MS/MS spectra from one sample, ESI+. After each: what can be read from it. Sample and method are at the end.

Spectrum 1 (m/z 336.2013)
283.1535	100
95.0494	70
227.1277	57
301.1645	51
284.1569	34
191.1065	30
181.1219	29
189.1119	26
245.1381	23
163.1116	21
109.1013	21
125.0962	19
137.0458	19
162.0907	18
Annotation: Assigned ions: 283.1535 C15H23O5+, 95.0494 C6H7O+. A weak lead: MG 12:2;O3, C15H26O7, [M+NH4]+. Confidence 0.71. It comes off at 3.1 min.

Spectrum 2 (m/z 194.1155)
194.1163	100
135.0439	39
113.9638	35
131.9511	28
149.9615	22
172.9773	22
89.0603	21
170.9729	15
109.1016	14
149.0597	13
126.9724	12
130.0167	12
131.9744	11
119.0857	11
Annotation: Reads as inorganic or metal-containing ion. A better scan would help confirm this. Confidence 0.78. It comes off at 3.1 min.

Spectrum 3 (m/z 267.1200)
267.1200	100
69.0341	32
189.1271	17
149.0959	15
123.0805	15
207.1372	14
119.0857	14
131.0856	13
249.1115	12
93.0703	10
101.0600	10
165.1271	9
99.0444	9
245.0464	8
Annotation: Likely formula C12H20O5 ([M+Na]+, ion C12H20NaO5+). A better scan would help confirm this. Confidence 0.77. It comes off at 3.1 min.

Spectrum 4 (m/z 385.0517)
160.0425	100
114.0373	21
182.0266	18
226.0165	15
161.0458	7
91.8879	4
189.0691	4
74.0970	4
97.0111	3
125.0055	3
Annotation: Tentatively Ticarcillin, CC1(C)SC2C(NC(=O)C(C(=O)O)c3ccsc3)C(=O)N2C1C(=O)O or a related isomer (C15H16N2O6S2, [M+H]+). Likely class: Peptidomimetics. Confidence 0.55. It comes off at 3.1 min.
Possible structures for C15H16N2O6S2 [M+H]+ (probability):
  Ticarcillin, CC1(C)SC2C(NC(=O)C(C(=O)O)c3ccsc3)C(=O)N2C1C(=O)O: 55%
  CC1(C)SC2C(NC(=O)C(C(=O)O)c3cccs3)C(=O)N2C1C(=O)O: 11%
  none of these: 34%

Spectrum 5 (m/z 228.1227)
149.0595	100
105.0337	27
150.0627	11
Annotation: Fragments: 149.0595 C9H9O2+, 105.0337 C7H5O+. [M+NH4]+ of C11H14O4, probably 2-(2-Hydroxyethoxy)ethyl benzoate, O=C(OCCOCCO)c1ccccc1. Likely class: Benzene and substituted derivatives. Confidence 0.82. It comes off at 3.2 min.
Possible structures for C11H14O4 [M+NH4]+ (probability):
  2-(2-Hydroxyethoxy)ethyl benzoate, O=C(OCCOCCO)c1ccccc1: 82%
  none of these: 18%

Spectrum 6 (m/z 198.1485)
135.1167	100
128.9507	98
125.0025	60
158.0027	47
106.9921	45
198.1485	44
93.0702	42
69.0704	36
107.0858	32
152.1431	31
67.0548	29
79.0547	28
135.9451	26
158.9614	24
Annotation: Fragments: 152.1431 C10H18N+, 135.1167 C10H15+, 107.0858 C8H11+, 93.0702 C7H9+, 69.0704 C5H9+, 67.0548 C5H7+. Best ion formula, uncertain: C11H20NO2+. Confidence 0.88. It comes off at 3.2 min.

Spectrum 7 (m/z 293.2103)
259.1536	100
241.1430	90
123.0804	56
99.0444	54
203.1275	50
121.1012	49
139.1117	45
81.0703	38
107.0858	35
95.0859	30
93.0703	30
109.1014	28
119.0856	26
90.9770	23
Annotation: Composition C18H29O3+; not identified further. Confidence 1.00. It comes off at 3.2 min.

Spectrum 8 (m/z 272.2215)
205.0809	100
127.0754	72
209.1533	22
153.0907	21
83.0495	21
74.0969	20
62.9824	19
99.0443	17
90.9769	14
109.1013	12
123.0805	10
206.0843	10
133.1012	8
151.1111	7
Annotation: Best ion formula, uncertain: C15H30NO3+. Confidence 0.73. It comes off at 3.2 min.

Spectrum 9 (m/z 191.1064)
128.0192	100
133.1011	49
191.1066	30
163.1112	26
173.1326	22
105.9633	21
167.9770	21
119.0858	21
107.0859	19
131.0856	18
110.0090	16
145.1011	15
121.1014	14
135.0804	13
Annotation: Assigned ions: 163.1112 C11H15O+, 133.1011 C10H13+. Composition C12H15O2+; not identified further. Confidence 1.00. It comes off at 3.2 min.

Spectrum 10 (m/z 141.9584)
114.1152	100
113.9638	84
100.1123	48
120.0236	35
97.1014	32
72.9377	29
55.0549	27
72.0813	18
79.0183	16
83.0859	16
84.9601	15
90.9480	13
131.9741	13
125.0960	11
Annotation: Probably not a sample metabolite as such: iron adduct ion, FeC3H4NO2+. Confidence 0.97. It comes off at 3.2 min.

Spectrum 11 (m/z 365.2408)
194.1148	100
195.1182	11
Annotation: Best ion formula, uncertain: C18H34N2NaO4+. Confidence 0.81. It comes off at 3.3 min.

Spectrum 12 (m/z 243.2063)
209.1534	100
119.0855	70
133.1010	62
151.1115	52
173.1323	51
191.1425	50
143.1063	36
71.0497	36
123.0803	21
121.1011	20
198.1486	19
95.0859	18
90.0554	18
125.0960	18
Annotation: Best ion formula, uncertain: C13H27N2O2+. This spectrum alone may not be enough to confirm it. Confidence 0.73. It comes off at 3.3 min.

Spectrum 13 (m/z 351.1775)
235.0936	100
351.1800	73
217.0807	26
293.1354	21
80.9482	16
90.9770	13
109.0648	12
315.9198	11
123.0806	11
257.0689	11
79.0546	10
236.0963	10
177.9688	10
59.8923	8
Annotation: Likely formula C17H28O6 ([M+Na]+, ion C17H28NaO6+). A better scan would help confirm this. Confidence 0.83. It comes off at 3.3 min.

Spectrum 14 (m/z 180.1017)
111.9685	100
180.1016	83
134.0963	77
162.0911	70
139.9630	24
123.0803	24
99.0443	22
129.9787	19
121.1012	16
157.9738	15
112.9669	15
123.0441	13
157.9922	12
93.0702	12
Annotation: Fragment formulas: 162.0911 C10H12NO+, 134.0963 C9H12N+, 123.0803 C8H11O+. Likely formula C10H13NO2 ([M+H]+, ion C10H14NO2+). Confidence 0.92. It comes off at 3.3 min.

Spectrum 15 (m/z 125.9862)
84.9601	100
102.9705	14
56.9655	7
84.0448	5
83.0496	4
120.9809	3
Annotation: Probably not a sample metabolite as such: calcium adduct ion, CaC3H4NO2+. Confidence 0.65. It comes off at 3.3 min.

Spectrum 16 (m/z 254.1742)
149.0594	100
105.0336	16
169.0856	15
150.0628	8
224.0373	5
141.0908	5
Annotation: Likely formula C14H20O3 ([M+NH4]+, ion C14H24NO3+). Much of the strong signal is not assigned to this ion. It comes off at 3.3 min.

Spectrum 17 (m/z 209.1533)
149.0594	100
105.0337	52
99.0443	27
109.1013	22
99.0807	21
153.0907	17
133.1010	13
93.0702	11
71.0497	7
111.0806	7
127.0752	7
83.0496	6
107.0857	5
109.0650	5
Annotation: Likely formula C13H20O2 ([M+H]+, ion C13H21O2+). Confidence 0.87. It comes off at 3.3 min.

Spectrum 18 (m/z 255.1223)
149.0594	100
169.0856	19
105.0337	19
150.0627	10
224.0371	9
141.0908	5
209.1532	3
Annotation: [M+H]+ of C13H18O5; best candidate, uncertain: 2-[2-(2-hydroxyethoxy)ethoxy]ethyl benzoate, O=C(OCCOCCOCCO)c1ccccc1. Likely class: Benzene and substituted derivatives. Confidence 0.61. It comes off at 3.3 min.
Possible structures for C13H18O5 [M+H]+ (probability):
  2-[2-(2-hydroxyethoxy)ethoxy]ethyl benzoate, O=C(OCCOCCOCCO)c1ccccc1: 61%
  none of these: 39%

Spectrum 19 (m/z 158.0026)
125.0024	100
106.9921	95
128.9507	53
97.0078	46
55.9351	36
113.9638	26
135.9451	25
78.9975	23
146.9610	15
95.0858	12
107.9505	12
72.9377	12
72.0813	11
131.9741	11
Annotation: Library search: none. No confident formula. It comes off at 3.3 min.

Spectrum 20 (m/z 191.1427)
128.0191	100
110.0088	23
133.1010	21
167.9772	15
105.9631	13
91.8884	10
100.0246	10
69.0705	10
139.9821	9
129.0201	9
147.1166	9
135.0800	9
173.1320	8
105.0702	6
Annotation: Composition C13H19O+; not identified further. A better scan would help confirm this. Much of the strong signal is not assigned to this ion. It comes off at 3.3 min.

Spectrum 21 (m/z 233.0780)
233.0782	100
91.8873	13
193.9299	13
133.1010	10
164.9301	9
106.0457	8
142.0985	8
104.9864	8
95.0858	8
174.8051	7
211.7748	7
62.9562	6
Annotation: Composition C11H14NaO4+; not identified further. A better scan would help confirm this. It comes off at 3.4 min.

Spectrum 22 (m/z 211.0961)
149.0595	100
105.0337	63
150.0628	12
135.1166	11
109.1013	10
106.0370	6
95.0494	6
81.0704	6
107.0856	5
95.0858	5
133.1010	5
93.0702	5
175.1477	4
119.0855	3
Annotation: Peaks explained: 149.0595 C9H9O2+, 109.1013 C8H13+, 105.0337 C7H5O+. [M+H]+ of C11H14O4, probably 2-(2-Hydroxyethoxy)ethyl benzoate, O=C(OCCOCCO)c1ccccc1. Likely class: Benzene and substituted derivatives. Confidence 0.72. It comes off at 3.4 min.
Possible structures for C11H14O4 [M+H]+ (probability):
  2-(2-Hydroxyethoxy)ethyl benzoate, O=C(OCCOCCO)c1ccccc1: 72%
  none of these: 28%

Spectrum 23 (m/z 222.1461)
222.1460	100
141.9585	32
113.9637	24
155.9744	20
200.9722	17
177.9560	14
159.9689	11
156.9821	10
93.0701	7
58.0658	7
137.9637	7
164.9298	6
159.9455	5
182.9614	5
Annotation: Composition C11H21NNaO2+; not identified further. Another ion of the same compound would help confirm this. Much of the strong signal is not assigned to this ion. It comes off at 3.4 min.

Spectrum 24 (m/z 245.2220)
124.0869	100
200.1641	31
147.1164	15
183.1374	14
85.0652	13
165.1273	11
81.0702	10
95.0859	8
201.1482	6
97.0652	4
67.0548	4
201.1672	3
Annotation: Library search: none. No confident formula. Precursor loses C2H7N to 200.1641. Small ions: 85.0652 C5H9O+. It comes off at 3.4 min.

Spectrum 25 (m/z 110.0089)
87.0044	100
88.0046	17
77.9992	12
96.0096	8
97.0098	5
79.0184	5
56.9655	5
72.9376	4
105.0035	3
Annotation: Probably not a sample metabolite as such: magnesium adduct ion, MgC3H4NO2+. Confidence 0.94. It comes off at 3.5 min.

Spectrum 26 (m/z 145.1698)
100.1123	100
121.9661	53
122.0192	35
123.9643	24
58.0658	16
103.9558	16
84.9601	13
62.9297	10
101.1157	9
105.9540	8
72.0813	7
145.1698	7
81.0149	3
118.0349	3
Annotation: Fragment formulas: 100.1123 C6H14N+, 72.0813 C4H10N+, 58.0658 C3H8N+. Likely formula C8H20N2 ([M+H]+, ion C8H21N2+). Much of the strong signal is not assigned to this ion. It comes off at 3.5 min.

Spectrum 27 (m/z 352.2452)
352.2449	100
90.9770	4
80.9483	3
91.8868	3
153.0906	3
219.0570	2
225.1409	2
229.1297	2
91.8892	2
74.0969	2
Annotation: Best ion formula, uncertain: C18H35NNaO4+. Another ion of the same compound would help confirm this. It comes off at 3.5 min.

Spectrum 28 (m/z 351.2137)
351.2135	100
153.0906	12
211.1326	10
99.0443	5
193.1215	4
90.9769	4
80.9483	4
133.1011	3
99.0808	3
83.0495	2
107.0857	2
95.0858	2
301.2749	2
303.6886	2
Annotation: Likely formula C18H32O5 ([M+Na]+, ion C18H32NaO5+). Another ion of the same compound would help confirm this. Confidence 0.76. It comes off at 3.5 min.

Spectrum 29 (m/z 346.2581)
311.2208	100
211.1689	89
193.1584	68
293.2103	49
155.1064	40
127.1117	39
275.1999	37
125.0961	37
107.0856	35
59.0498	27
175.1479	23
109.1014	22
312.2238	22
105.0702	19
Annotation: Main product ions: 275.1999 C18H27O2+, 211.1689 C13H23O2+, 155.1064 C9H15O2+, 127.1117 C8H15O+. Likely formula C18H32O5 ([M+NH4]+, ion C18H36NO5+). Confidence 0.91. It comes off at 3.5 min.

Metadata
Organism or sample type: Homo sapiens
Mass spectrometer: Q Exactive
Study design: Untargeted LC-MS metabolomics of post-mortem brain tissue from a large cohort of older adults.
Material: brain tissue
Data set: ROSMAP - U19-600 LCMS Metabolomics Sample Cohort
